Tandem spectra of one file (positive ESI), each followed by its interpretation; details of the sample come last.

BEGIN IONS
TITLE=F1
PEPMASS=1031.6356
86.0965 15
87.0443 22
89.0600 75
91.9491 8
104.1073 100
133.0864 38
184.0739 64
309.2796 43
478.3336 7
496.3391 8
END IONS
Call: Small ions: 104.1073 C5H14NO+, 89.0600 C4H9O2+, 87.0443 C4H7O2+, 86.0965 C5H12N+. Commonly read as 104.1073 (choline), 89.0600 (polyethylene glycol unit), though other structures fit. Formula: undetermined. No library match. tR 3.0 min. Collision energy 27.5.

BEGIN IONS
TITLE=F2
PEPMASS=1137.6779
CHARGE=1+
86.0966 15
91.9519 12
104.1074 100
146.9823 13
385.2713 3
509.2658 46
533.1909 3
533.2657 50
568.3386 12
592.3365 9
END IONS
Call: Small ions: 104.1074 C5H14NO+, 86.0966 C5H12N+. Commonly read as 104.1074 (choline), though other structures fit. Formula: undetermined. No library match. tR 3.0 min. Collision energy 27.5.

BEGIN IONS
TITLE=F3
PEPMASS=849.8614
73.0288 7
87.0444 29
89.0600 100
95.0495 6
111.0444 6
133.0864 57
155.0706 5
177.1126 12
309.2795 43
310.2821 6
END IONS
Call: Small ions: 89.0600 C4H9O2+, 87.0444 C4H7O2+, 73.0288 C3H5O2+. Commonly read as 89.0600 (polyethylene glycol unit), though other structures fit. Formula: undetermined. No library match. The spectrum may be mixed. tR 3.0 min. Collision energy 27.5.

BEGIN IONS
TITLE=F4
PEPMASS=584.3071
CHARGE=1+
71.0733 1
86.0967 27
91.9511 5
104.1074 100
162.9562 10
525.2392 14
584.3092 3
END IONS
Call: Precursor loses C3H9N to 525.2392. Small ions: 104.1074 C5H14NO+, 86.0967 C5H12N+. Commonly read as 104.1074 (choline), 86.0967 (leucine or isoleucine immonium), though other structures fit. Tentative formulas, best first: C26H50NO11S+ 0.14. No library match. tR 3.0 min. Collision energy 27.5.

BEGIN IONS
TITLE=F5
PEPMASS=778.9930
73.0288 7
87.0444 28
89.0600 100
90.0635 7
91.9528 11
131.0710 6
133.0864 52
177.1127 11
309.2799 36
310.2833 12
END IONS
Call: Small ions: 89.0600 C4H9O2+, 87.0444 C4H7O2+, 73.0288 C3H5O2+. Commonly read as 89.0600 (polyethylene glycol unit), though other structures fit. Formula: undetermined. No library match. tR 3.0 min. Collision energy 27.5.

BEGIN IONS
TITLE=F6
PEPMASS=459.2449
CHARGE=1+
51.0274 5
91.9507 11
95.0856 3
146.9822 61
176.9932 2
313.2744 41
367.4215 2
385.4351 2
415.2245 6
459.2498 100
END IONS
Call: [M+Na]+ of C21H41O7P; a weak lead is C=COP(=O)(O)OCC(O)COC(=O)CCCCCCCCCCCCCCC or something close to it. Class: Glycerophospholipids. Estimated probability 0.50. tR 3.0 min. Collision energy 27.5.
Annotated peaks: m/z 95.0856 C7H11+; m/z 146.9822 C2H5NaO4P+; m/z 313.2744 C19H37O3+ loss of C2H4NaO4P; m/z 459.2498 C21H41NaO7P+ (precursor)
Chance of each structure for C21H41O7P [M+Na]+: 25% C=COP(=O)(O)OCC(O)COC(=O)CCCCCCCCCCCCCCC; 10% CCCCCCCCCCCCCCCC(=O)OCC(O)COP1(=O)OCCO1 (in silico); 65% none of these

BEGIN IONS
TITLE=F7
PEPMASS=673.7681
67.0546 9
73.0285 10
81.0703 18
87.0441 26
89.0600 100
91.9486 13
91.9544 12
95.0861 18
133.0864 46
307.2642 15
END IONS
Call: Small ions: 95.0861 C7H11+, 89.0600 C4H9O2+, 87.0441 C4H7O2+, 81.0703 C6H9+, 73.0285 C3H5O2+, 67.0546 C5H7+. Commonly read as 89.0600 (polyethylene glycol unit), though other structures fit. Formula: undetermined. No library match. tR 3.0 min. Collision energy 27.5.

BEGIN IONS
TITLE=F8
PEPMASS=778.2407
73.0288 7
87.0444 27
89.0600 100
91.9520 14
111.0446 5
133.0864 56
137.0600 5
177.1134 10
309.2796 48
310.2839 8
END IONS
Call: Small ions: 89.0600 C4H9O2+, 87.0444 C4H7O2+, 73.0288 C3H5O2+. Commonly read as 89.0600 (polyethylene glycol unit), though other structures fit. Formula: undetermined. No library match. tR 3.0 min. Collision energy 27.5.

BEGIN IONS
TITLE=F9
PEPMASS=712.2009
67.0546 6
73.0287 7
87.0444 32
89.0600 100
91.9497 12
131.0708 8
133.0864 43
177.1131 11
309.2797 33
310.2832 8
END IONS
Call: Small ions: 89.0600 C4H9O2+, 87.0444 C4H7O2+, 73.0287 C3H5O2+, 67.0546 C5H7+. Commonly read as 89.0600 (polyethylene glycol unit), though other structures fit. Formula: undetermined. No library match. tR 3.1 min. Collision energy 27.5.

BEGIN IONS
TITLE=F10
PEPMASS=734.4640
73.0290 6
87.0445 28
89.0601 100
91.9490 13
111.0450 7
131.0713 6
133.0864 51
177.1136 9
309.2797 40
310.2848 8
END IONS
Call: Small ions: 89.0601 C4H9O2+, 87.0445 C4H7O2+, 73.0290 C3H5O2+. Commonly read as 89.0601 (polyethylene glycol unit), though other structures fit. Formula: undetermined. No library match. The spectrum may be mixed. tR 3.1 min. Collision energy 27.5.

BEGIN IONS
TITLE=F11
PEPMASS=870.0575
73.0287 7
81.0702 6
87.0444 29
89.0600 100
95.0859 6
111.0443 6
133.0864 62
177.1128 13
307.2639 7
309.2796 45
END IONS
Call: Small ions: 95.0859 C7H11+, 89.0600 C4H9O2+, 87.0444 C4H7O2+, 81.0702 C6H9+, 73.0287 C3H5O2+. Commonly read as 89.0600 (polyethylene glycol unit), though other structures fit. Formula: undetermined. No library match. The spectrum may be mixed. tR 3.0 min. Collision energy 27.5.

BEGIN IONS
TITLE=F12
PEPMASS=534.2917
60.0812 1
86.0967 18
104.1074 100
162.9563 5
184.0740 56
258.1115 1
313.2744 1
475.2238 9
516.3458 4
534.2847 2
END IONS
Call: Small ions: 104.1074 C5H14NO+, 86.0967 C5H12N+. Commonly read as 104.1074 (choline), though other structures fit. Formula: undetermined. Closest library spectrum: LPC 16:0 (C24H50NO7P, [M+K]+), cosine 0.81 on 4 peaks; too weak to name it. tR 3.0 min. Collision energy 27.5.

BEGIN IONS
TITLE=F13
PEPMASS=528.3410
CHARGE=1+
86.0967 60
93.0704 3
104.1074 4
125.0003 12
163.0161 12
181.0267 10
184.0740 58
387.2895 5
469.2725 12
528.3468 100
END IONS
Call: Tentative composition C28H51NO6P+. A better scan would help confirm this. Estimated probability 0.83. tR 3.0 min. Collision energy 27.5.
Annotated peaks: m/z 86.0967 C5H12N+; m/z 93.0704 C7H9+; m/z 104.1074 C5H14NO+; m/z 125.0003 C2H6O4P+; m/z 163.0161 C5H8O4P+; m/z 181.0267 C5H10O5P+; m/z 184.0740 C5H15NO4P+; m/z 387.2895 C25H39O3+ loss of C3H12NO3P; m/z 469.2725 C25H42O6P+ loss of C3H9N; m/z 528.3468 C28H51NO6P+ (precursor)

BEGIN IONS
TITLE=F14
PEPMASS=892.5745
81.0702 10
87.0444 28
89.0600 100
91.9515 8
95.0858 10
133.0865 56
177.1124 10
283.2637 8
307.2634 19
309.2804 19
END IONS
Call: Small ions: 95.0858 C7H11+, 89.0600 C4H9O2+, 87.0444 C4H7O2+, 81.0702 C6H9+. Commonly read as 89.0600 (polyethylene glycol unit), though other structures fit. Formula: undetermined. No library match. tR 3.0 min. Collision energy 27.5.

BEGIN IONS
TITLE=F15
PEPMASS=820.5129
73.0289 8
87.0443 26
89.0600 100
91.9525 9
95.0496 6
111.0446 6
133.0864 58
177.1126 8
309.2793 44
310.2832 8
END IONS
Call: Small ions: 89.0600 C4H9O2+, 87.0443 C4H7O2+, 73.0289 C3H5O2+. Commonly read as 89.0600 (polyethylene glycol unit), though other structures fit. Formula: undetermined. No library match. tR 3.1 min. Collision energy 27.5.

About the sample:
Source: Mus musculus
Acquired on: Thermo Q Exactive Orbitrap
Medium: linoleic acid-enriched diet
Treatment: vehicle
Material: blood plasma
Sample: sample source: Plasma; diet: LA
Dataset: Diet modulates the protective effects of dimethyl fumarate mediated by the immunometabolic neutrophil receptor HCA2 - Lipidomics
